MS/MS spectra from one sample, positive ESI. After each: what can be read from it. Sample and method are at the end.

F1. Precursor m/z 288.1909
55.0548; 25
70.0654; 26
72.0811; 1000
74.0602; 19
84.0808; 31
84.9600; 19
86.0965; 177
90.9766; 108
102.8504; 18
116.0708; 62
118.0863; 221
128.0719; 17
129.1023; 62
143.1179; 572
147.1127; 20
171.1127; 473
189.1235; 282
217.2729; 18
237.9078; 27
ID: Tentatively Val-Ala-Val, CC(NC(=O)C(N)C(C)C)C(=O)NC(C(=O)O)C(C)C or a related isomer (C13H25N3O4, [M+H]+). RT 1.1 min.
Peak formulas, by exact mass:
m/z 189.1235 C8H17N2O3+ loss of C5H9NO
m/z 171.1127 C8H15N2O2+ loss of C5H11NO2
m/z 143.1179 C7H15N2O+ loss of C6H11NO3
m/z 129.1023 C6H13N2O+ loss of C7H13NO3
m/z 118.0863 C5H12NO2+ loss of C8H14N2O2
m/z 116.0708 C5H10NO2+ loss of C8H16N2O2
m/z 86.0965 C5H12N+
m/z 72.0811 C4H10N+
Possible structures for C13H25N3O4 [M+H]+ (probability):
Val-Ala-Val, CC(NC(=O)C(N)C(C)C)C(=O)NC(C(=O)O)C(C)C 0.52
other 0.48

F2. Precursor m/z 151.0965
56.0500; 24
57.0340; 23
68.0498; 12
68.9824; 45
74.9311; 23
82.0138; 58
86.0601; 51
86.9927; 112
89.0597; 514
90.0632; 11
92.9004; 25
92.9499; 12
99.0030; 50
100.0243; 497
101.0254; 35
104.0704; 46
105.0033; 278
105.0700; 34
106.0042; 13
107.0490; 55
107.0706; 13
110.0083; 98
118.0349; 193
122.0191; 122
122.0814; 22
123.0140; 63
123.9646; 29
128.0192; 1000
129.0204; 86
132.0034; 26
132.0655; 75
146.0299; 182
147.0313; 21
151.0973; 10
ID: Ion C6H15O4+, likely [M+H]+ of C6H14O4; structure open. Much of the strong signal is not assigned to this ion. RT 1.1 min.

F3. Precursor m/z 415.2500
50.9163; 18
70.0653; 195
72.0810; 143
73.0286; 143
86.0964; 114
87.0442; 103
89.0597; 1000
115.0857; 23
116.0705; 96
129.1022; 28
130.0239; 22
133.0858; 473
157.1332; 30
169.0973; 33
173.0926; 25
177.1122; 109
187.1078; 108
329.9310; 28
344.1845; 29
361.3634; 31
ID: Small ions: 116.0705 C5H10NO2+, 89.0597 C4H9O2+, 87.0442 C4H7O2+, 86.0964 C5H12N+, 73.0286 C3H5O2+, 72.0810 C4H10N+, 70.0653 C4H8N+. Formula: undetermined. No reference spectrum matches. RT 1.1 min.

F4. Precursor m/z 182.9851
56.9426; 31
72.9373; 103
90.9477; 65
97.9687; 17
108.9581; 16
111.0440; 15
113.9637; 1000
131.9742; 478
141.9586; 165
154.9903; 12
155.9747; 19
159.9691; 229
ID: Reads as inorganic or metal-containing ion. RT 1.2 min.

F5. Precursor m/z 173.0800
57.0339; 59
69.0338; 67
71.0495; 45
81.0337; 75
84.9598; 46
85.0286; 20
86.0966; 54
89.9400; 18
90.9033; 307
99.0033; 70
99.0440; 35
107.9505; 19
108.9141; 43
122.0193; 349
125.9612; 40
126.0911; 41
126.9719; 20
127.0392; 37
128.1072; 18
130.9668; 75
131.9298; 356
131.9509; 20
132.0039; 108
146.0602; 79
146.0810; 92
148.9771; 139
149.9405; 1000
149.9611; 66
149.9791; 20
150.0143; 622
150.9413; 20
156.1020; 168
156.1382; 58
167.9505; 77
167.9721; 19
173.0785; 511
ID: Small ions: 81.0337 C5H5O+, 69.0338 C4H5O+, 57.0339 C3H5O+. Formula: undetermined. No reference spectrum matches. RT 1.2 min.

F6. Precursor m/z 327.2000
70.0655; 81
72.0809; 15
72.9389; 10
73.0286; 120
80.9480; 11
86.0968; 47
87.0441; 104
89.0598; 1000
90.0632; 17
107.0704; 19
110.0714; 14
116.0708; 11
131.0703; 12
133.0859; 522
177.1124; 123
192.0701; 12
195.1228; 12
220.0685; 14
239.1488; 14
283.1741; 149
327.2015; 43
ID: Likely heptaethylene glycol, OCCOCCOCCOCCOCCOCCOCCO (C14H30O8, [M+H]+). RT 1.2 min.
Peak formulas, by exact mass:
m/z 327.2015 C14H31O8+ precursor
m/z 283.1741 C12H27O7+ loss of C2H4O
m/z 177.1124 C8H17O4+ loss of C6H14O4
m/z 133.0859 C6H13O3+ loss of C8H18O5
m/z 89.0598 C4H9O2+
m/z 87.0441 C4H7O2+
m/z 73.0286 C3H5O2+
Possible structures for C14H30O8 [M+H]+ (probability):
heptaethylene glycol, OCCOCCOCCOCCOCCOCCOCCO 0.73
other 0.27

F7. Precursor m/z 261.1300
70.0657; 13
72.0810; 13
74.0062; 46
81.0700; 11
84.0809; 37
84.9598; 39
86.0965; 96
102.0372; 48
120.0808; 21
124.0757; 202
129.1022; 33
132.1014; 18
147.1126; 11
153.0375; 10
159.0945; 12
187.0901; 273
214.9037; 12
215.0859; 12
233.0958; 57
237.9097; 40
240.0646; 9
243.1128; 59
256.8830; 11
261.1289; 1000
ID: Formula: undetermined. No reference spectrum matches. RT 1.2 min.

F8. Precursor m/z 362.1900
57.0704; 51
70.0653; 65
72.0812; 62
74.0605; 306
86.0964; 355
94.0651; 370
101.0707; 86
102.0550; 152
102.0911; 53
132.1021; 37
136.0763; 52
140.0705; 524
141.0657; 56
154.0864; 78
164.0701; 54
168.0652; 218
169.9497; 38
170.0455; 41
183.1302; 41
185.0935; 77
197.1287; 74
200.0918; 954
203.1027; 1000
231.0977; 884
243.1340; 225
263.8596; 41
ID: Ion formula probably C15H28N3O7+. This scan alone may not settle the call. RT 1.2 min.
Peak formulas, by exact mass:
m/z 243.1340 C11H19N2O4+ loss of C4H9NO3
m/z 231.0977 C9H15N2O5+ loss of C6H13NO2
m/z 203.1027 C8H15N2O4+ loss of C7H13NO3
m/z 200.0918 C9H14NO4+ loss of C6H14N2O3
m/z 197.1287 C10H17N2O2+ loss of C5H11NO5
m/z 170.0455 C7H8NO4+ loss of C8H20N2O3
m/z 168.0652 C8H10NO3+ loss of C7H18N2O4
m/z 164.0701 C9H10NO2+ loss of C6H18N2O5
m/z 154.0864 C8H12NO2+
m/z 141.0657 C6H9N2O2+
m/z 140.0705 C7H10NO2+
m/z 136.0763 C8H10NO+
m/z 102.0911 C5H12NO+
m/z 102.0550 C4H8NO2+
m/z 101.0707 C4H9N2O+
m/z 94.0651 C6H8N+
m/z 86.0964 C5H12N+
m/z 74.0605 C3H8NO+
m/z 72.0812 C4H10N+
m/z 70.0653 C4H8N+
m/z 57.0704 C4H9+

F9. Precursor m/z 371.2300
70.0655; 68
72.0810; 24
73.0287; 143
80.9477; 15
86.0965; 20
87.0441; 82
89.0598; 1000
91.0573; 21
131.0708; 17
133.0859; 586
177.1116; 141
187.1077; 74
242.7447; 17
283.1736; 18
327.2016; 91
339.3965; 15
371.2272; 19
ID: [M+H]+ of C16H34O9; probably Octaethylene glycol, OCCOCCOCCOCCOCCOCCOCCOCCO or a near isomer. RT 1.2 min.
Peak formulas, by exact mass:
m/z 371.2272 C16H35O9+ precursor
m/z 327.2016 C14H31O8+ loss of C2H4O
m/z 177.1116 C8H17O4+ loss of C8H18O5
m/z 133.0859 C6H13O3+
m/z 89.0598 C4H9O2+
m/z 87.0441 C4H7O2+
m/z 73.0287 C3H5O2+
Possible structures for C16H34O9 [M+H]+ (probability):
Octaethylene glycol, OCCOCCOCCOCCOCCOCCOCCOCCO 0.46
other 0.54

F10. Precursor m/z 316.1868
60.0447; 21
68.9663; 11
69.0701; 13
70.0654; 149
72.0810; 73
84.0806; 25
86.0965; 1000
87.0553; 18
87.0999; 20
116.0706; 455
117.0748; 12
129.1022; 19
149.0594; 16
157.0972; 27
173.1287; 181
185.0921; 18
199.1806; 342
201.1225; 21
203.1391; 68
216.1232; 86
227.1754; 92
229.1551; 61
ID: Tentatively Ser-Leu-Pro, CC(C)CC(NC(=O)C(N)CO)C(=O)N1CCCC1C(=O)O or a related isomer (C14H25N3O5, [M+H]+). RT 1.2 min.
Peak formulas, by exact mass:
m/z 229.1551 C11H21N2O3+ loss of C3H5NO2
m/z 227.1754 C12H23N2O2+ loss of C2H3NO3
m/z 216.1232 C10H18NO4+ loss of C4H8N2O
m/z 203.1391 C9H19N2O3+ loss of C5H7NO2
m/z 199.1806 C11H23N2O+ loss of C3H3NO4
m/z 173.1287 C8H17N2O2+ loss of C6H9NO3
m/z 116.0706 C5H10NO2+
m/z 86.0965 C5H12N+
m/z 72.0810 C4H10N+
m/z 70.0654 C4H8N+
Possible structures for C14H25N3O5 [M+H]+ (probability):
Ser-Ile-Pro, CCC(C)C(NC(=O)C(N)CO)C(=O)N1CCCC1C(=O)O 0.17
Ser-Leu-Pro, CC(C)CC(NC(=O)C(N)CO)C(=O)N1CCCC1C(=O)O 0.05
Ile-Ser-Pro, CCC(C)C(N)C(=O)NC(CO)C(=O)N1CCCC1C(=O)O 0.05
other 0.73

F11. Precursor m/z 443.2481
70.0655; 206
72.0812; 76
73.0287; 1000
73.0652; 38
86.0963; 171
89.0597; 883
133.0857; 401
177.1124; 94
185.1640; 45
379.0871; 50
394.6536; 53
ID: Small ions: 89.0597 C4H9O2+, 86.0963 C5H12N+, 73.0287 C3H5O2+, 72.0812 C4H10N+, 70.0655 C4H8N+. Formula: undetermined. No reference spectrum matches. RT 1.3 min.

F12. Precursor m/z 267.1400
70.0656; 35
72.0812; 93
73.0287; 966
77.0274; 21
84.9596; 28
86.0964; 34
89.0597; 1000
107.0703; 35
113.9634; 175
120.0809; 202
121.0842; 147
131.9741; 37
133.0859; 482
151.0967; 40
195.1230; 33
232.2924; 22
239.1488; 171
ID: Small ions: 89.0597 C4H9O2+, 73.0287 C3H5O2+. Formula: undetermined. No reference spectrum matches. RT 1.3 min.

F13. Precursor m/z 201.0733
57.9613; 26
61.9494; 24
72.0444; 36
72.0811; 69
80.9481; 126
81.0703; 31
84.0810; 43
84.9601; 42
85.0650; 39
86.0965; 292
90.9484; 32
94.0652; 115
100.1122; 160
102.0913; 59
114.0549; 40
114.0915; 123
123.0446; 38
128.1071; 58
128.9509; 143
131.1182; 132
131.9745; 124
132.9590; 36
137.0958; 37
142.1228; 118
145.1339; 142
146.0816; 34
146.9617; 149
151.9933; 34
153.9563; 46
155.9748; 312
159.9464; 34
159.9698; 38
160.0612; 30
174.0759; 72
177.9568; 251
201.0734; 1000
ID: Reads as inorganic or metal-containing ion. This scan alone may not settle the call. RT 1.3 min.

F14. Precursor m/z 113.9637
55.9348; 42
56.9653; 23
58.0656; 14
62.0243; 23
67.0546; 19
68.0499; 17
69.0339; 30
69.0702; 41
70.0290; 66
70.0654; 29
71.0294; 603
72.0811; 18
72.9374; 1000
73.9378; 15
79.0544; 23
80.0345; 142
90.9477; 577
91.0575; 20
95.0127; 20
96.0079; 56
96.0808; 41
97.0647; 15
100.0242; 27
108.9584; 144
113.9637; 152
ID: Reads as iron adduct ion (FeC2H4NO+). RT 1.3 min.

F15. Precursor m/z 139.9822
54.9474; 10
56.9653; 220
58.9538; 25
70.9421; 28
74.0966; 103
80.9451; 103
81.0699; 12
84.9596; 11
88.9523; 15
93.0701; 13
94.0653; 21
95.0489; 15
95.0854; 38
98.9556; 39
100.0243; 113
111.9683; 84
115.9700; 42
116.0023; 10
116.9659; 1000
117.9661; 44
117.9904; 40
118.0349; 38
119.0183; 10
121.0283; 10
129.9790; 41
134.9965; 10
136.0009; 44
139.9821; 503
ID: Reads as inorganic or metal-containing ion. RT 1.3 min.

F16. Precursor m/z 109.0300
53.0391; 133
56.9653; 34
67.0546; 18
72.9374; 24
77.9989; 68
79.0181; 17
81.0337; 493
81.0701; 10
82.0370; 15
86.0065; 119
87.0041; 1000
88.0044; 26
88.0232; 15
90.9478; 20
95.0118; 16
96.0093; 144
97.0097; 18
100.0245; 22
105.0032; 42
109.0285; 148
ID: Ion C6H5O2+, likely [M+H]+ of C6H4O2; structure open. Much of the strong signal is not assigned to this ion. RT 1.3 min.

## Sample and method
Source given for the study: environmental samples
MS platform: Q Exactive
Preparation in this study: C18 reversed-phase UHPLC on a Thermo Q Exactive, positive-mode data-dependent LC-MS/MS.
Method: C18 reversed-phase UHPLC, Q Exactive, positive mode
Dataset: EMP 500 Metabolomics
Repository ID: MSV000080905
